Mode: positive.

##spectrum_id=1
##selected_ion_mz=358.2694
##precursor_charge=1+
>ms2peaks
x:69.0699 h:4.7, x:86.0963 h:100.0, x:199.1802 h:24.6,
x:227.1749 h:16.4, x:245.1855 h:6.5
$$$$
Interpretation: Ion C18H36N3O4+, likely [M+H]+ of C18H35N3O4; structure open. Estimated probability 0.99. Elutes at 4.4 min.
Peak assignments: 69.0699 C5H9+; 86.0963 C5H12N+; 199.1802 C11H23N2O+; 227.1749 C12H23N2O2+; 245.1855 C12H25N2O3+
Ranked candidates for C18H35N3O4 [M+H]+: Leu-leu-leu, CC(C)CC(N)C(=O)NC(CC(C)C)C(=O)NC(CC(C)C)C(=O)O, p=15%; Ile-Ile-Ile, CCC(C)C(N)C(=O)NC(C(=O)NC(C(=O)O)C(C)CC)C(C)CC, p=4%; other, p=81%

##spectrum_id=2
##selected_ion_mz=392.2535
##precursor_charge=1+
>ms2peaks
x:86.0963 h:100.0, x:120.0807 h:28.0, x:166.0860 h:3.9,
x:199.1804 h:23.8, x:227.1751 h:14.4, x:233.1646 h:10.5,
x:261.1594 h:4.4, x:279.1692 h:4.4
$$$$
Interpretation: [M+H]+ of C21H33N3O4; a weak lead is Leu-Ile-Phe, CCC(C)C(NC(=O)C(N)CC(C)C)C(=O)NC(Cc1ccccc1)C(=O)O or something close to it. Likely class: Polypeptides. Estimated probability 0.52. Elutes at 4.6 min.
Peak assignments: 86.0963 C5H12N+; 120.0807 C8H10N+; 199.1804 C11H23N2O+; 227.1751 C12H23N2O2+; 233.1646 C14H21N2O+; 261.1594 C15H21N2O2+; 279.1692 C15H23N2O3+
Ranked candidates for C21H33N3O4 [M+H]+: Leu-Leu-Phe, CC(C)CC(N)C(=O)NC(CC(C)C)C(=O)NC(Cc1ccccc1)C(=O)O, p=14%; Ile-Leu-Phe, CCC(C)C(N)C(=O)NC(CC(C)C)C(=O)NC(Cc1ccccc1)C(=O)O, p=5%; Ile-Ile-Phe, CCC(C)C(N)C(=O)NC(C(=O)NC(Cc1ccccc1)C(=O)O)C(C)CC, p=4%; Leu-Ile-Phe, CCC(C)C(NC(=O)C(N)CC(C)C)C(=O)NC(Cc1ccccc1)C(=O)O, p=3%; other, p=74%

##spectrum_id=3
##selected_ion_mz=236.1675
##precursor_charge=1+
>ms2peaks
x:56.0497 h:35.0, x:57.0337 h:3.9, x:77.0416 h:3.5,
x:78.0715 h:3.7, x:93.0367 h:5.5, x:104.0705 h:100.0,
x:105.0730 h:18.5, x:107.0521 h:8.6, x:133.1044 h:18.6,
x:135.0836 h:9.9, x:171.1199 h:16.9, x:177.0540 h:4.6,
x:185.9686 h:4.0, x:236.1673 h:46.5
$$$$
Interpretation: Ranked ion formulas (unconfirmed): C11H26NO2S+ (87% of fragment height). If right, neutral C11H25NO2S, [M+H]+. Assuming C11H26NO2S+: main product ions: 171.1199 C10H19S+, 135.0836 C6H15OS+, 133.1044 C7H17S+, 107.0521 C4H11OS+, 104.0705 C4H10NO2+, 93.0367 C3H9OS+, 56.0497 C3H6N+. Elutes at 4.7 min.

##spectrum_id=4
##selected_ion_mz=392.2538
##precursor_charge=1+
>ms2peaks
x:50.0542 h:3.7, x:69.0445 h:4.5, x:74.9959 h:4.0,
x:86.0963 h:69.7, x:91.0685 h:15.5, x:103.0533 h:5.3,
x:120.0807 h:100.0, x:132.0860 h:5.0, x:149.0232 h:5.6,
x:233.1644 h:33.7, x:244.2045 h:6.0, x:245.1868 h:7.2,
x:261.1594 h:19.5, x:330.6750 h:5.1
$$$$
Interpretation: [M+H]+ of C21H33N3O4; a weak lead is Phe-Leu-Ile, CCC(C)C(NC(=O)C(CC(C)C)NC(=O)C(N)Cc1ccccc1)C(=O)O or something close to it. Likely class: Polypeptides. Estimated probability 0.52. Elutes at 4.7 min.
Peak assignments: 69.0445 C3H5N2+; 86.0963 C5H12N+; 103.0533 C8H7+; 120.0807 C8H10N+; 149.0232 C8H5O3+; 233.1644 C14H21N2O+; 261.1594 C15H21N2O2+

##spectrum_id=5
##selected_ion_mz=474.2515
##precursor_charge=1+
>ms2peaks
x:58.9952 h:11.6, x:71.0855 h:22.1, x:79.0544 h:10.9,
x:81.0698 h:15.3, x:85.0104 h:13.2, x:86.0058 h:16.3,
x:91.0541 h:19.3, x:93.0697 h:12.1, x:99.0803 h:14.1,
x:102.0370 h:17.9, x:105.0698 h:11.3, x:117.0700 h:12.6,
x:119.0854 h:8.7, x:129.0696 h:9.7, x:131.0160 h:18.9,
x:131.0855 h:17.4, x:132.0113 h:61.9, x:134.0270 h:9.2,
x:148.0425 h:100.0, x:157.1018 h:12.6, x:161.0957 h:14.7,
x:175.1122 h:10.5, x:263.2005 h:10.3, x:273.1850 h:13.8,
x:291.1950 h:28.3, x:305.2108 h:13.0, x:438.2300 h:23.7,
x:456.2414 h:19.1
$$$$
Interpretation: Ion C23H40NO7S+, likely [M+H]+ of C23H39NO7S; structure open. Likely class: Carboxylic acids and derivatives. Estimated probability 0.85. Elutes at 4.8 min.
Peak assignments: 58.9952 C2H3S+; 71.0855 C5H11+; 79.0544 C6H7+; 81.0698 C6H9+; 85.0104 C4H5S+; 86.0058 C3H4NS+; 91.0541 C7H7+; 93.0697 C7H9+; 99.0803 C6H11O+; 102.0370 C4H8NS+; 105.0698 C8H9+; 117.0700 C9H9+; 119.0854 C9H11+; 129.0696 C10H9+; 131.0160 C5H7O2S+; 131.0855 C10H11+; 132.0113 C4H6NO2S+; 134.0270 C4H8NO2S+; 148.0425 C5H10NO2S+; 157.1018 C12H13+; 161.0957 C11H13O+; 175.1122 C12H15O+; 263.2005 C17H27O2+; 273.1850 C18H25O2+; 291.1950 C18H27O3+; 305.2108 C19H29O3+; 438.2300 C23H36NO5S+; 456.2414 C23H38NO6S+

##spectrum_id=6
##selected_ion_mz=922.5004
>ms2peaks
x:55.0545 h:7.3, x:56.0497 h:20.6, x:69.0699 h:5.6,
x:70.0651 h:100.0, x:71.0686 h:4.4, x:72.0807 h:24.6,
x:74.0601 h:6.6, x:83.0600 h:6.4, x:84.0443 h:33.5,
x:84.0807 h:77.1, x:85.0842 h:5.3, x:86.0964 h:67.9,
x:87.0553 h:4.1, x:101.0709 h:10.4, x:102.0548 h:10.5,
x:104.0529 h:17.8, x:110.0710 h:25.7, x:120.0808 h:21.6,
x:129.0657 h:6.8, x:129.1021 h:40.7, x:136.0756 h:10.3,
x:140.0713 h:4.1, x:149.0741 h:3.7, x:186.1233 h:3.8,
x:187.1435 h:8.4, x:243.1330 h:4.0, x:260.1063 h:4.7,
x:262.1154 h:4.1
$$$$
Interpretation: By mass alone: 136.0756 C8H10NO+, 129.1021 C6H13N2O+, 129.0657 C5H9N2O2+, 120.0808 C8H10N+, 110.0710 C5H8N3+, 102.0548 C4H8NO2+, 101.0709 C4H9N2O+, 86.0964 C5H12N+, 84.0807 C5H10N+, 84.0443 C4H6NO+, 83.0600 C4H7N2+, 74.0601 C3H8NO+, 72.0807 C4H10N+, 70.0651 C4H8N+, 69.0699 C5H9+, 56.0497 C3H6N+, 55.0545 C4H7+. Elutes at 4.8 min.

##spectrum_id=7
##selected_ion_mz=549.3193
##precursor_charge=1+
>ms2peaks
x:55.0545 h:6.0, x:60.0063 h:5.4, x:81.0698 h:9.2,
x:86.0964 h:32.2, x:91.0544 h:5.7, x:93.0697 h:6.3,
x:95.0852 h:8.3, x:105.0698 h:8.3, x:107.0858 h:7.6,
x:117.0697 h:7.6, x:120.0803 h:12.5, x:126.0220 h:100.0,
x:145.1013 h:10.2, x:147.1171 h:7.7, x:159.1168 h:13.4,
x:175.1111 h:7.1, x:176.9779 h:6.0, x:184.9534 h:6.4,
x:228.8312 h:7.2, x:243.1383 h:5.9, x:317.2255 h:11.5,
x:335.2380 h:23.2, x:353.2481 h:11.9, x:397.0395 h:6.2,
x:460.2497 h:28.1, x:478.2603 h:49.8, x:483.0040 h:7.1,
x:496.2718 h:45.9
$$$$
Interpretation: Ion C26H49N2O8S+, likely [M+NH4]+ of C26H45NO8S; structure open. Likely class: Steroids and steroid derivatives. This scan alone may not settle the call. Estimated probability 0.79. Elutes at 4.9 min.
Peak assignments: 55.0545 C4H7+; 81.0698 C6H9+; 86.0964 C5H12N+; 91.0544 C7H7+; 93.0697 C7H9+; 95.0852 C7H11+; 105.0698 C8H9+; 107.0858 C8H11+; 117.0697 C9H9+; 120.0803 C8H10N+; 126.0220 C2H8NO3S+; 145.1013 C11H13+; 147.1171 C11H15+; 159.1168 C12H15+; 175.1111 C12H15O+; 176.9779 C3HN2O7+; 243.1383 C16H19O2+; 317.2255 C16H33N2O2S+; 353.2481 C24H33O2+; 460.2497 C26H38NO4S+; 478.2603 C26H40NO5S+; 496.2718 C26H42NO6S+

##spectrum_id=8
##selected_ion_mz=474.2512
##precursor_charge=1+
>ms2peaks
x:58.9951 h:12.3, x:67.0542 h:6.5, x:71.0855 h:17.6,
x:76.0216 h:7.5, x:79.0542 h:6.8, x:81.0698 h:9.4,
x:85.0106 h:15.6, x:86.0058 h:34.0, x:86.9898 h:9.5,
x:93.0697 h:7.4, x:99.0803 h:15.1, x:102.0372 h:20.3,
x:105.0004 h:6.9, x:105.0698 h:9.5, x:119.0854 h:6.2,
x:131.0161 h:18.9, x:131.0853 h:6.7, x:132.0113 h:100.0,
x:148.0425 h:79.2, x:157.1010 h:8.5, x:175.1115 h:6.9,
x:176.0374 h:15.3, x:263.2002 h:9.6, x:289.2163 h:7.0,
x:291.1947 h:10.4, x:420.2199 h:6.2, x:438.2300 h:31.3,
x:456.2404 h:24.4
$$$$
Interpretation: Ion C23H40NO7S+, likely [M+H]+ of C23H39NO7S; structure open. Likely class: Carboxylic acids and derivatives. Estimated probability 0.86. Elutes at 5.0 min.
Peak assignments: 58.9951 C2H3S+; 67.0542 C5H7+; 71.0855 C5H11+; 76.0216 C2H6NS+; 79.0542 C6H7+; 81.0698 C6H9+; 85.0106 C4H5S+; 86.0058 C3H4NS+; 86.9898 C3H3OS+; 93.0697 C7H9+; 99.0803 C6H11O+; 102.0372 C4H8NS+; 105.0004 C3H5O2S+; 105.0698 C8H9+; 119.0854 C9H11+; 131.0161 C5H7O2S+; 131.0853 C10H11+; 132.0113 C4H6NO2S+; 148.0425 C5H10NO2S+; 157.1010 C12H13+; 175.1115 C12H15O+; 176.0374 C6H10NO3S+; 263.2002 C17H27O2+; 289.2163 C19H29O2+; 291.1947 C18H27O3+; 420.2199 C23H34NO4S+; 438.2300 C23H36NO5S+; 456.2404 C23H38NO6S+

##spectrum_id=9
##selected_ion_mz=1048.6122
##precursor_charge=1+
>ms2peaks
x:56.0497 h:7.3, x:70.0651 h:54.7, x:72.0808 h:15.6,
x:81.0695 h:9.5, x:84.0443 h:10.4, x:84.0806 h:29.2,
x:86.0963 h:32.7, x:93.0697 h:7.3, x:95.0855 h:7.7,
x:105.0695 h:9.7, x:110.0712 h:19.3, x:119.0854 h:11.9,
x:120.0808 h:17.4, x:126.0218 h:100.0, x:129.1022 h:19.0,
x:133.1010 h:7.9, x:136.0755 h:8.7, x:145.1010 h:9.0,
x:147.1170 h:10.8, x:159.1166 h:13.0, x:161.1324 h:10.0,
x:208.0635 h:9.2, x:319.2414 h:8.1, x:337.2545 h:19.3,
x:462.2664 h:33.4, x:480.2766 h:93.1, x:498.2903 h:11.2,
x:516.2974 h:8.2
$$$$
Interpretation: Tentative composition C52H94N3O14S2+. Another ion of the same compound would help confirm this. Estimated probability 0.86. Elutes at 5.0 min.
Peak assignments: 56.0497 C3H6N+; 70.0651 C4H8N+; 72.0808 C4H10N+; 81.0695 C6H9+; 84.0443 C4H6NO+; 84.0806 C5H10N+; 86.0963 C5H12N+; 93.0697 C7H9+; 95.0855 C7H11+; 105.0695 C8H9+; 110.0712 C5H8N3+; 119.0854 C9H11+; 120.0808 C8H10N+; 126.0218 C2H8NO3S+; 129.1022 C6H13N2O+; 133.1010 C10H13+; 136.0755 C8H10NO+; 145.1010 C11H13+; 147.1170 C11H15+; 159.1166 C12H15+; 161.1324 C12H17+; 208.0635 C7H14NO4S+

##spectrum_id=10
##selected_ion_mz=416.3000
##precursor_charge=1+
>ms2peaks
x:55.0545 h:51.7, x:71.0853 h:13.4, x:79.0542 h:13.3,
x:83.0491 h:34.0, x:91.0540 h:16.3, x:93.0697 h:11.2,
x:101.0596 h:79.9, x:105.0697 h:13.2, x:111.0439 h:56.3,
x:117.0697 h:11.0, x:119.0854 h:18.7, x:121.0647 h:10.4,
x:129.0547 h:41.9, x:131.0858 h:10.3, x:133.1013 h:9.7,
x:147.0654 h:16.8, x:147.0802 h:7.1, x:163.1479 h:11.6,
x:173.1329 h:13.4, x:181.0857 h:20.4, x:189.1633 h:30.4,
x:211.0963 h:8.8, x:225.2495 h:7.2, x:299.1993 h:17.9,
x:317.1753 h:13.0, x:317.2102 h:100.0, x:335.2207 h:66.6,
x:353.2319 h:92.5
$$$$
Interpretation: Ion C22H42NO6+, likely [M+NH4]+ of C22H38O6; structure open. Estimated probability 0.82. Elutes at 5.1 min.
Peak assignments: 55.0545 C4H7+; 71.0853 C5H11+; 79.0542 C6H7+; 83.0491 C5H7O+; 91.0540 C7H7+; 93.0697 C7H9+; 101.0596 C5H9O2+; 105.0697 C8H9+; 111.0439 C6H7O2+; 117.0697 C9H9+; 119.0854 C9H11+; 121.0647 C8H9O+; 129.0547 C6H9O3+; 131.0858 C10H11+; 133.1013 C10H13+; 147.0654 C6H11O4+; 147.0802 C10H11O+; 163.1479 C12H19+; 173.1329 C13H17+; 181.0857 C10H13O3+; 189.1633 C14H21+; 211.0963 C11H15O4+; 299.1993 C20H27O2+; 317.2102 C20H29O3+; 335.2207 C20H31O4+; 353.2319 C20H33O5+

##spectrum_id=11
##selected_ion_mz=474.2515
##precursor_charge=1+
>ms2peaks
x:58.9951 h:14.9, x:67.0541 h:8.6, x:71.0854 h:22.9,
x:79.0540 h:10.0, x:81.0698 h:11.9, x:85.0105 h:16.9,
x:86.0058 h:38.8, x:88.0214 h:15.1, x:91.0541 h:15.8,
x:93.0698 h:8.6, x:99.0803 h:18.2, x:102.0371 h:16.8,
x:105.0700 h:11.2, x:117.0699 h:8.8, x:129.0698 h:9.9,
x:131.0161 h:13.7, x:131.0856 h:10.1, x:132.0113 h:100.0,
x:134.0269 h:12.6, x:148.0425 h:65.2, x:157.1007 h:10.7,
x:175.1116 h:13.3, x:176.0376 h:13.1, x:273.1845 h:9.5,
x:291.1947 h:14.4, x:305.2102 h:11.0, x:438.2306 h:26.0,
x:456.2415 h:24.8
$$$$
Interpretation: Ion C23H40NO7S+, likely [M+H]+ of C23H39NO7S; structure open. Likely class: Carboxylic acids and derivatives. Estimated probability 0.86. Elutes at 5.1 min.
Peak assignments: 58.9951 C2H3S+; 67.0541 C5H7+; 71.0854 C5H11+; 79.0540 C6H7+; 81.0698 C6H9+; 85.0105 C4H5S+; 86.0058 C3H4NS+; 88.0214 C3H6NS+; 91.0541 C7H7+; 93.0698 C7H9+; 99.0803 C6H11O+; 102.0371 C4H8NS+; 105.0700 C8H9+; 117.0699 C9H9+; 129.0698 C10H9+; 131.0161 C5H7O2S+; 131.0856 C10H11+; 132.0113 C4H6NO2S+; 134.0269 C4H8NO2S+; 148.0425 C5H10NO2S+; 157.1007 C12H13+; 175.1116 C12H15O+; 176.0376 C6H10NO3S+; 273.1845 C18H25O2+; 291.1947 C18H27O3+; 305.2102 C19H29O3+; 438.2306 C23H36NO5S+; 456.2415 C23H38NO6S+

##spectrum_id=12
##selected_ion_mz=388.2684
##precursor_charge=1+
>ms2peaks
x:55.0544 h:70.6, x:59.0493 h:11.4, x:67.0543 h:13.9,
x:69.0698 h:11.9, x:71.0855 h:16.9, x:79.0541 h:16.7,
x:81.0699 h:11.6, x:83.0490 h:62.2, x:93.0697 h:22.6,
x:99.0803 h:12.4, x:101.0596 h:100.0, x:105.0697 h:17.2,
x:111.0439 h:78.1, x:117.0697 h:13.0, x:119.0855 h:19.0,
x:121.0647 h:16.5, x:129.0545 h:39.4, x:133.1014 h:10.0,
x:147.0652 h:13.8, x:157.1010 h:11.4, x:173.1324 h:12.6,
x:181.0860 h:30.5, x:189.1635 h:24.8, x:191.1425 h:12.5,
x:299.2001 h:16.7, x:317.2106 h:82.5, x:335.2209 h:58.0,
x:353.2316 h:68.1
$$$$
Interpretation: Tentatively 6-keto-PGF1a, CCCCCC(O)C=CC1C(O)CC(O)C1CC(=O)CCCCC(=O)O (C20H34O6, [M+NH4]+). Likely class: Fatty Acyls. Estimated probability 0.61. Elutes at 5.1 min.
Peak assignments: 55.0544 C4H7+; 59.0493 C3H7O+; 67.0543 C5H7+; 69.0698 C5H9+; 71.0855 C5H11+; 79.0541 C6H7+; 81.0699 C6H9+; 83.0490 C5H7O+; 93.0697 C7H9+; 99.0803 C6H11O+; 101.0596 C5H9O2+; 105.0697 C8H9+; 111.0439 C6H7O2+; 117.0697 C9H9+; 119.0855 C9H11+; 121.0647 C8H9O+; 129.0545 C6H9O3+; 133.1014 C10H13+; 147.0652 C6H11O4+; 157.1010 C12H13+; 173.1324 C13H17+; 181.0860 C10H13O3+; 189.1635 C14H21+; 191.1425 C13H19O+; 299.2001 C20H27O2+; 317.2106 C20H29O3+; 335.2209 C20H31O4+; 353.2316 C20H33O5+
Ranked candidates for C20H34O6 [M+NH4]+: 6-keto-PGF1a, CCCCCC(O)C=CC1C(O)CC(O)C1CC(=O)CCCCC(=O)O, p=61%; CCCCCC(O)C=CC1C(O)CC2OC(C(O)CCCC(=O)O)CC21, p=5%; CCCCCC=CCC(O)C=CC(O)C1CC(O)C(CCCC(=O)O)O1, p=4%; other, p=30%

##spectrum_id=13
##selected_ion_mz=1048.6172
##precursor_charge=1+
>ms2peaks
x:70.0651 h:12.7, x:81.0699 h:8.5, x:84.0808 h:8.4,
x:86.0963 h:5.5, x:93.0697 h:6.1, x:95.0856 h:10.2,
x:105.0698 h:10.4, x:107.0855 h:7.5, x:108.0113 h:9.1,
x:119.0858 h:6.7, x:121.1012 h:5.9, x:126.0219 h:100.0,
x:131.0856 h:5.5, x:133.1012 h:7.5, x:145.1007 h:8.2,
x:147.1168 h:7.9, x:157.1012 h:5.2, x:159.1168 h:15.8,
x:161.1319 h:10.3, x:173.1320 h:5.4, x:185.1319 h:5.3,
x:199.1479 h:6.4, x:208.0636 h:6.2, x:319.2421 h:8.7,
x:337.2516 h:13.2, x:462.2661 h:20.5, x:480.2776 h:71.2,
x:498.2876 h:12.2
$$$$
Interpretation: Likely Taurocholic acid, CC(CCC(=O)NCCS(=O)(=O)O)C1CCC2C3C(O)CC4CC(O)CCC4(C)C3CC(O)C12C or a close isomer (C26H45NO7S, [2M+NH4]+). Likely class: Steroids and steroid derivatives. Another ion of the same compound would help confirm this. Estimated probability 0.72. Elutes at 5.2 min.
Peak assignments: 70.0651 C4H8N+; 81.0699 C6H9+; 84.0808 C5H10N+; 86.0963 C5H12N+; 93.0697 C7H9+; 95.0856 C7H11+; 105.0698 C8H9+; 107.0855 C8H11+; 108.0113 C2H6NO2S+; 119.0858 C9H11+; 121.1012 C9H13+; 126.0219 C2H8NO3S+; 131.0856 C10H11+; 133.1012 C10H13+; 145.1007 C11H13+; 147.1168 C11H15+; 157.1012 C12H13+; 159.1168 C12H15+; 161.1319 C12H17+; 173.1320 C13H17+; 185.1319 C14H17+; 199.1479 C15H19+; 208.0636 C7H14NO4S+; 480.2776 C26H42NO5S+; 498.2876 C26H44NO6S+

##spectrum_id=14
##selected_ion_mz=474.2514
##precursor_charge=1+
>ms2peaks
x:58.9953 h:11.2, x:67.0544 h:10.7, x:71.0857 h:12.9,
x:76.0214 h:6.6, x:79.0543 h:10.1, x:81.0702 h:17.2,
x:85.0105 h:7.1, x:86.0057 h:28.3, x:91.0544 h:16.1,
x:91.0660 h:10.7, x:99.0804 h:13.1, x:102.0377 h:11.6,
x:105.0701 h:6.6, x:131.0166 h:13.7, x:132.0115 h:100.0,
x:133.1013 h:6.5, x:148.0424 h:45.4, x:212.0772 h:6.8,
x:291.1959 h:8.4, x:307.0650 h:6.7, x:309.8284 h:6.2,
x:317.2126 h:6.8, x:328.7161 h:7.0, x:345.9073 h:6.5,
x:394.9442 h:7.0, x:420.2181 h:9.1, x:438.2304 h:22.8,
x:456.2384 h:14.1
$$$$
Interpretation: Ion C23H40NO7S+, likely [M+H]+ of C23H39NO7S; structure open. Estimated probability 0.83. Elutes at 5.2 min.
Peak assignments: 58.9953 C2H3S+; 67.0544 C5H7+; 71.0857 C5H11+; 76.0214 C2H6NS+; 79.0543 C6H7+; 81.0702 C6H9+; 85.0105 C4H5S+; 86.0057 C3H4NS+; 91.0544 C7H7+; 99.0804 C6H11O+; 102.0377 C4H8NS+; 105.0701 C8H9+; 131.0166 C5H7O2S+; 132.0115 C4H6NO2S+; 133.1013 C10H13+; 148.0424 C5H10NO2S+; 212.0772 C6H14NO7+; 291.1959 C18H27O3+; 438.2304 C23H36NO5S+

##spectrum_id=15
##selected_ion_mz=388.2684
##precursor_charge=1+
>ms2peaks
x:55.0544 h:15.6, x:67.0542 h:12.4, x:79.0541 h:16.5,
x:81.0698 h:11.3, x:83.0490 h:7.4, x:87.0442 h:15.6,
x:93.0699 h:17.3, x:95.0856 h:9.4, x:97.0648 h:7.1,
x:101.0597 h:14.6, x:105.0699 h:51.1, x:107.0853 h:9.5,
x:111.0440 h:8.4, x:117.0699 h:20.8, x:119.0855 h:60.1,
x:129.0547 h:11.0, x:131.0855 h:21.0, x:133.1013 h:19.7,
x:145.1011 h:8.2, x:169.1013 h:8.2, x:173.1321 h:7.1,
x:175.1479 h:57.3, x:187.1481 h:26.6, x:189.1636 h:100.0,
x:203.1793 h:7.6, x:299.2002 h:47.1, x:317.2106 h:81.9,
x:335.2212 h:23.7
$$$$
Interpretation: Likely 6-keto-PGF1a, CCCCCC(O)C=CC1C(O)CC(O)C1CC(=O)CCCCC(=O)O or a close isomer (C20H34O6, [M+NH4]+). Likely class: Fatty Acyls. Estimated probability 0.84. Elutes at 5.3 min.
Peak assignments: 55.0544 C4H7+; 67.0542 C5H7+; 79.0541 C6H7+; 81.0698 C6H9+; 83.0490 C5H7O+; 87.0442 C4H7O2+; 93.0699 C7H9+; 95.0856 C7H11+; 97.0648 C6H9O+; 101.0597 C5H9O2+; 105.0699 C8H9+; 107.0853 C8H11+; 111.0440 C6H7O2+; 117.0699 C9H9+; 119.0855 C9H11+; 129.0547 C6H9O3+; 131.0855 C10H11+; 133.1013 C10H13+; 145.1011 C11H13+; 169.1013 C13H13+; 173.1321 C13H17+; 175.1479 C13H19+; 187.1481 C14H19+; 189.1636 C14H21+; 203.1793 C15H23+; 299.2002 C20H27O2+; 317.2106 C20H29O3+; 335.2212 C20H31O4+
Ranked candidates for C20H34O6 [M+NH4]+: 6-keto-PGF1a, CCCCCC(O)C=CC1C(O)CC(O)C1CC(=O)CCCCC(=O)O, p=50%; CCCCCC(O)C=CC1C(O)CC2OC(C(O)CCCC(=O)O)CC21, p=10%; CCCCCC(O)C=CC1C(O)CC(O)C1CC1OC1CCCC(=O)O, p=7%; CCCCCC=CCC(O)C=CC1OC(C(O)CCCC(=O)O)CC1O, p=4%; other, p=29%

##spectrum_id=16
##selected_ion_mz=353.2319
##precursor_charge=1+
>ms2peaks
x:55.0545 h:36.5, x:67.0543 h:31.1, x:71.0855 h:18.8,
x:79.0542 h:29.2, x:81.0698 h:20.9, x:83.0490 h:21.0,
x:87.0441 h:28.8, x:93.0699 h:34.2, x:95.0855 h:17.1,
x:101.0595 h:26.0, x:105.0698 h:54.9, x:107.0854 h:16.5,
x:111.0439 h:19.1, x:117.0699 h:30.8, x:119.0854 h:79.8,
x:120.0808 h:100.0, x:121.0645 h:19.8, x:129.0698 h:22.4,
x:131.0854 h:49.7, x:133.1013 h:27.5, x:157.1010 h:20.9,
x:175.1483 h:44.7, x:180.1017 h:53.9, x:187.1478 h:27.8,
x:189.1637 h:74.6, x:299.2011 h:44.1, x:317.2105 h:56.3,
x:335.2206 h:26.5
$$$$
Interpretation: Losses from the precursor: H2O to 335.2206, 2 H2O to 317.2105, 3 H2O to 299.2011. By mass alone: 133.1013 C10H13+, 131.0854 C10H11+, 129.0698 C10H9+, 121.0645 C8H9O+, 120.0808 C8H10N+, 119.0854 C9H11+, 117.0699 C9H9+, 111.0439 C6H7O2+, 107.0854 C8H11+, 105.0698 C8H9+, 101.0595 C5H9O2+, 95.0855 C7H11+, 93.0699 C7H9+, 87.0441 C4H7O2+, 83.0490 C5H7O+, 81.0698 C6H9+, 79.0542 C6H7+, 71.0855 C5H11+, 67.0543 C5H7+, 55.0545 C4H7+. Elutes at 5.3 min.

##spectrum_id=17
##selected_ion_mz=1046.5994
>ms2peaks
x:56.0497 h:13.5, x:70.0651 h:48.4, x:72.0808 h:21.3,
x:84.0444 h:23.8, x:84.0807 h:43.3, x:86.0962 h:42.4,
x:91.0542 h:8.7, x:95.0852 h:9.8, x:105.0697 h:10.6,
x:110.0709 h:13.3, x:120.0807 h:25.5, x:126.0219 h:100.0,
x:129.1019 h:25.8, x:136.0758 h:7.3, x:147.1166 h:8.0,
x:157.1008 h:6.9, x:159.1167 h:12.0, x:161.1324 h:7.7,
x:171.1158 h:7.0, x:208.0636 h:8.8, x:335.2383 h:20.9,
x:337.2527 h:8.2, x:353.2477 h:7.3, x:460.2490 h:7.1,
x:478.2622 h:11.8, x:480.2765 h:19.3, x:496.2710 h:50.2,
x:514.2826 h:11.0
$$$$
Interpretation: By mass alone: 161.1324 C12H17+, 159.1167 C12H15+, 157.1008 C12H13+, 147.1166 C11H15+, 136.0758 C8H10NO+, 129.1019 C6H13N2O+, 120.0807 C8H10N+, 110.0709 C5H8N3+, 105.0697 C8H9+, 95.0852 C7H11+, 91.0542 C7H7+, 86.0962 C5H12N+, 84.0807 C5H10N+, 84.0444 C4H6NO+, 72.0808 C4H10N+, 70.0651 C4H8N+, 56.0497 C3H6N+. Elutes at 5.3 min.

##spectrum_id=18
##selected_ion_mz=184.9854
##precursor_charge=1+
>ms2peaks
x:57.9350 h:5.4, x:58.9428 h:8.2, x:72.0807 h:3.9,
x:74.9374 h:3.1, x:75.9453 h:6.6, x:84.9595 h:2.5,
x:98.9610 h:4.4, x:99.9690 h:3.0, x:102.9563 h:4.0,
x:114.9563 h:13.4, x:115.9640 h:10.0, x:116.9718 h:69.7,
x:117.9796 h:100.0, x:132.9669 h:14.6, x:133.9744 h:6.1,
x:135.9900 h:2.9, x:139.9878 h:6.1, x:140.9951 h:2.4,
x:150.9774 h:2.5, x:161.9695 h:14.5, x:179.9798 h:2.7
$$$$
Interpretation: Likely inorganic or metal-containing ion. Estimated probability 0.80. Elutes at 5.4 min.

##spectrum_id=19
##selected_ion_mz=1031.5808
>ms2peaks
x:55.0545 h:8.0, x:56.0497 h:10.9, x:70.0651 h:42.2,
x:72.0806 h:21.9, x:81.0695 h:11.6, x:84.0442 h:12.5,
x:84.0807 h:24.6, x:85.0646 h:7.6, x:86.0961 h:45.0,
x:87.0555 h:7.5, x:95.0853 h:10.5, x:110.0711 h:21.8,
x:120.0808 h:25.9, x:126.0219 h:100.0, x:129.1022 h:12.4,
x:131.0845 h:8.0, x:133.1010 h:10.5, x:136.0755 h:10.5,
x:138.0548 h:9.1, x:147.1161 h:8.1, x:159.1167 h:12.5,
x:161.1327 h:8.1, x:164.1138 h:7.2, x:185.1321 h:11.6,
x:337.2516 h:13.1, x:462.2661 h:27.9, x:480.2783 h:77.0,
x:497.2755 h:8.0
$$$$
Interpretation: By mass alone: 161.1327 C12H17+, 159.1167 C12H15+, 147.1161 C11H15+, 138.0548 C7H8NO2+, 136.0755 C8H10NO+, 133.1010 C10H13+, 129.1022 C6H13N2O+, 120.0808 C8H10N+, 110.0711 C5H8N3+, 95.0853 C7H11+, 87.0555 C3H7N2O+, 86.0961 C5H12N+, 85.0646 C5H9O+, 84.0807 C5H10N+, 84.0442 C4H6NO+, 81.0695 C6H9+, 72.0806 C4H10N+, 70.0651 C4H8N+, 56.0497 C3H6N+, 55.0545 C4H7+. Elutes at 5.5 min.

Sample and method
Sample origin: Mus musculus
Mass spectrometer: Q Exactive
Preparation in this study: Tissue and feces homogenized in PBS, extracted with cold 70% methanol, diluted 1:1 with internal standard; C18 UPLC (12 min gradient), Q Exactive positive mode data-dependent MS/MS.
Run details: extract: 70% methanol; material: duodenum; genotype: wild type
Title: BAAT knockout mouse metabolome
MassIVE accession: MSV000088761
